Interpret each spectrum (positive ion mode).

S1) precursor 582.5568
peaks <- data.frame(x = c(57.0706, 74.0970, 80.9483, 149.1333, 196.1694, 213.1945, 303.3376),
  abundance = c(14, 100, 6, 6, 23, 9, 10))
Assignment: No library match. Formula: undetermined. By mass alone: 149.1333 C11H17+, 74.0970 C4H12N+. Retention time: 11.4 min.

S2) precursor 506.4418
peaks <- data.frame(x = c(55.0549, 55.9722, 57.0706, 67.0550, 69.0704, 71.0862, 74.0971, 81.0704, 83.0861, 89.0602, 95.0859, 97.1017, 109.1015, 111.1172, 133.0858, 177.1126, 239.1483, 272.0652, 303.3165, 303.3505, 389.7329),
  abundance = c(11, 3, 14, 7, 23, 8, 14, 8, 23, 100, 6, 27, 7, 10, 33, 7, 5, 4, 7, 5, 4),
  ion = c("C4H7+", NA, "C4H9+", "C5H7+", "C5H9+", "C5H11+", NA, "C6H9+", "C6H11+", NA, "C7H11+", "C7H13+", "C8H13+", "C8H15+", NA, NA, NA, NA, NA, NA, NA))
Assignment: Tentatively CCCCCCCCC=CCCCCCCCCOCCOCCOCCOCCOCCO or a related isomer (C28H56O6, [M+NH4]+). Class: Organooxygen compounds. (p = 0.60). Retention time: 11.4 min.
Ranked candidates for C28H56O6 [M+NH4]+: CCCCCCCCC=CCCCCCCCCOCCOCCOCCOCCOCCO (60%); not listed (40%)

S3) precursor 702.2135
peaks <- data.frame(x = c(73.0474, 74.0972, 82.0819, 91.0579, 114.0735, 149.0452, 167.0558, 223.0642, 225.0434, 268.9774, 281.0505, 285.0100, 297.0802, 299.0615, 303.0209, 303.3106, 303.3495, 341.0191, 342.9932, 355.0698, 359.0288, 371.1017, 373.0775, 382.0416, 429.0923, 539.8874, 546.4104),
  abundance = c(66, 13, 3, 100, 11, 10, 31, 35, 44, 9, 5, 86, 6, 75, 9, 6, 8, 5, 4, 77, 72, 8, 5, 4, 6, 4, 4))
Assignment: Likely siloxane background ion. (p = 0.95). Retention time: 11.5 min.

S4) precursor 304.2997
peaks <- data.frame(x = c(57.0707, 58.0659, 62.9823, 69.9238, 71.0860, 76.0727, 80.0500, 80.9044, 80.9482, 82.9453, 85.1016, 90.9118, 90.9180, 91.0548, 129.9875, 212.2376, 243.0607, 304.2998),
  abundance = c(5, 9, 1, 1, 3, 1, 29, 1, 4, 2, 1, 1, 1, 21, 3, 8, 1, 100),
  ion = c("C4H9+", "C3H8N+", NA, NA, "C5H11+", NA, "C5H6N+", NA, NA, NA, "C6H13+", NA, NA, "C7H7+", NA, "C14H30N+ (loss of C7H8)", NA, "C21H38N+ (precursor)"))
Assignment: Likely Benzododecinium, CCCCCCCCCCCC[N+](C)(C)Cc1ccccc1 or a close isomer (C21H38N, [M]+). (p = 0.71). Retention time: 11.5 min.
Ranked candidates for C21H38N [M]+: Benzododecinium, CCCCCCCCCCCC[N+](C)(C)Cc1ccccc1 (71%); Cetylpyridinium, CCCCCCCCCCCCCCCC[n+]1ccccc1 (6%); not listed (23%)

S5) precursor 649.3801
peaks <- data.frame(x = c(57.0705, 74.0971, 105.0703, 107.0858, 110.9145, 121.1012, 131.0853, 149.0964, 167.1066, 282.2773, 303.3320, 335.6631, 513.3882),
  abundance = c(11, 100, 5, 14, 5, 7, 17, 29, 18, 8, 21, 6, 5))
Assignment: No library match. Formula: undetermined. By mass alone: 149.0964 C10H13O+, 121.1012 C9H13+, 107.0858 C8H11+, 105.0703 C8H9+, 74.0971 C4H12N+, 57.0705 C4H9+. Retention time: 11.5 min.

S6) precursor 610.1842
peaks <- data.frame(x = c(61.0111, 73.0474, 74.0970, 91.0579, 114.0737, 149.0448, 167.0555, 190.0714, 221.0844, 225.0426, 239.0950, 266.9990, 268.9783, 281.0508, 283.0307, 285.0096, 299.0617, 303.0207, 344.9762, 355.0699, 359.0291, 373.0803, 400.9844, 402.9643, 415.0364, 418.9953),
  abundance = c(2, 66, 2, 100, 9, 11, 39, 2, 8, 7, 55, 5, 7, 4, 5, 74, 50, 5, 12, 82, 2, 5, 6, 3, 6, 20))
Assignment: Likely siloxane background ion. (p = 0.95). Retention time: 11.6 min.

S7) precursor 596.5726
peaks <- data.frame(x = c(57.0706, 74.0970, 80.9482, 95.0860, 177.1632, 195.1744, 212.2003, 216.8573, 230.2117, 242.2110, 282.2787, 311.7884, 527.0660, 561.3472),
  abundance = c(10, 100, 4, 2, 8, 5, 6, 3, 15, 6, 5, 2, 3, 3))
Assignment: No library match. Formula candidates: C36H74N3O3+ 0.15. By mass alone: 74.0970 C4H12N+. Retention time: 11.7 min.

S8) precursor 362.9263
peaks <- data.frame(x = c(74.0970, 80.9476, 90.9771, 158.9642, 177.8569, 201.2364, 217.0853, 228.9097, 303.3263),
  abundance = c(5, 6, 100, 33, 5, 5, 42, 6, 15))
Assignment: Likely inorganic or metal-containing ion. (p = 0.65). Retention time: 11.7 min.

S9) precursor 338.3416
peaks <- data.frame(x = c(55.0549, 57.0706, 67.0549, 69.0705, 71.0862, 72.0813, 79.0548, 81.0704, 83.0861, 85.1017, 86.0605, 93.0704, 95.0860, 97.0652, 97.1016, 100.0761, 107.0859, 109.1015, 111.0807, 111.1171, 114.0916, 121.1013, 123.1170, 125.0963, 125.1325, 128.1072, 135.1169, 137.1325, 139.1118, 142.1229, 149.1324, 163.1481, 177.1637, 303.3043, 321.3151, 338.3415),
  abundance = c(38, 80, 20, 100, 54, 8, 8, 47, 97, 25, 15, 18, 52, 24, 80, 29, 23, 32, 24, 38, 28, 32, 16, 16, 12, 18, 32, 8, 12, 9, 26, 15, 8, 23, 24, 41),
  ion = c("C4H7+", "C4H9+", "C5H7+", "C5H9+", "C5H11+", "C4H10N+", "C6H7+", "C6H9+", "C6H11+", "C6H13+", "C4H8NO+", "C7H9+", "C7H11+", "C6H9O+", "C7H13+", "C5H10NO+", "C8H11+", "C8H13+", "C7H11O+", "C8H15+", "C6H12NO+", "C9H13+", "C9H15+", "C8H13O+", "C9H17+", "C7H14NO+", "C10H15+", "C10H17+", "C9H15O+", "C8H16NO+", "C11H17+", "C12H19+", "C13H21+", NA, NA, "C22H44NO+ (precursor)"))
Assignment: C22H44NO+; most likely C22H43NO as [M+H]+. No structure assigned. Class: Fatty Acyls. (p = 0.94). Retention time: 11.8 min.

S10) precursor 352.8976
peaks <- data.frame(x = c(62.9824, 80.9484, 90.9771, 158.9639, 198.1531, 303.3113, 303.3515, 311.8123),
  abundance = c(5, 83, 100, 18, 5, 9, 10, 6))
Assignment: Likely inorganic or metal-containing ion. (p = 0.80). Retention time: 11.8 min.

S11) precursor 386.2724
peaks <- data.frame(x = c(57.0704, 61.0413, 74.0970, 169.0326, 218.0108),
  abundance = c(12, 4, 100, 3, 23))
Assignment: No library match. Formula candidates: C21H40NO3S+ 0.61. If right, neutral C21H39NO3S, [M+H]+. Under C21H40NO3S+: main product ions: 74.0970 C4H12N+, 57.0704 C4H9+. Retention time: 11.9 min.

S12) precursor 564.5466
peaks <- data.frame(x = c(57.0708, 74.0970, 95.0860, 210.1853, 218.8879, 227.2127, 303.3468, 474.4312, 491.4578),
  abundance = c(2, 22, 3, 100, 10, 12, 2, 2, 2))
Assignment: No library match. Formula candidates: C35H70N3O2+ 0.50. Under C35H70N3O2+: fragment formulas: 227.2127 C13H27N2O+, 210.1853 C13H24NO+, 74.0970 C4H12N+. Retention time: 11.9 min.

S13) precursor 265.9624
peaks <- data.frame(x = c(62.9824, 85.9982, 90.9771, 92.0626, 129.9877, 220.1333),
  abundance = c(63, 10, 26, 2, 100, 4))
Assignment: Likely inorganic or metal-containing ion. (p = 0.80). Retention time: 11.9 min.

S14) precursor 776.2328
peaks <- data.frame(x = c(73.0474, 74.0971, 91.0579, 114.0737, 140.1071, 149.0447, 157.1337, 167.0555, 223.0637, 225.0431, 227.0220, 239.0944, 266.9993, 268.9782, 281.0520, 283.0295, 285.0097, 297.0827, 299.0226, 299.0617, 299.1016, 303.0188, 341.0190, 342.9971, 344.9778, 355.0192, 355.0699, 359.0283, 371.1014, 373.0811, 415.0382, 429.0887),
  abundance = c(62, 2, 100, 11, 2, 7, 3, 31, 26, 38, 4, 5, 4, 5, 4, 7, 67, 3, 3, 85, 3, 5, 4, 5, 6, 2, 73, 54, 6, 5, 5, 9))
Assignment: Likely siloxane background ion. (p = 0.95). Retention time: 12.0 min.

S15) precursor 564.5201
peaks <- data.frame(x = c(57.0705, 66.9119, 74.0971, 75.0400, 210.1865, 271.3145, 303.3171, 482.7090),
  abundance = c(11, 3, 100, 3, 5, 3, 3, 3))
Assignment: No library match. Formula: undetermined. By mass alone: 74.0971 C4H12N+, 57.0705 C4H9+. Retention time: 12.0 min.

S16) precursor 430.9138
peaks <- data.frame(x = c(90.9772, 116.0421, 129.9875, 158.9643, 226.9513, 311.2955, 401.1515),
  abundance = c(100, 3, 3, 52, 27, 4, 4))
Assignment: Likely salt cluster ion: C6H6O12Na7+. (p = 0.84). Retention time: 12.0 min.

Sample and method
Source given for the study: environmental samples
Acquired on: Q Exactive
Setting: CTD cast seawater
Method: LC-MS/MS positive mode, Q Exactive
Material: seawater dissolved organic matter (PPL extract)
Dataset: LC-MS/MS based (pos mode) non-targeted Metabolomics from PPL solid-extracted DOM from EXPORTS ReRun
Keywords: dom, EXPORTS, Marine Metabolomics
MassIVE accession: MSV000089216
